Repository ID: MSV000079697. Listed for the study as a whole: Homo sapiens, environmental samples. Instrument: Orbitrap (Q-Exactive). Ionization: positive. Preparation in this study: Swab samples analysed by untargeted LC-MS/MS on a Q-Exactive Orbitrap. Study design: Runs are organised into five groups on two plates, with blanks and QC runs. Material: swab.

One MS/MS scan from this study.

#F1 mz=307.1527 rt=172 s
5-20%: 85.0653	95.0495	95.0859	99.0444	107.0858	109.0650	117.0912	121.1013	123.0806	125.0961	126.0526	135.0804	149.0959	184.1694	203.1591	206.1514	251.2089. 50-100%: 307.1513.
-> Tentative composition C15H24NaO5+. This scan alone may not settle the call. (p = 0.70).
Assigned peaks: 85.0653 = C5H9O+; 95.0495 = C6H7O+; 95.0859 = C7H11+; 99.0444 = C5H7O2+; 107.0858 = C8H11+; 109.0650 = C7H9O+; 117.0912 = C6H13O2+; 121.1013 = C9H13+; 149.0959 = C10H13O+; 307.1513 = precursor
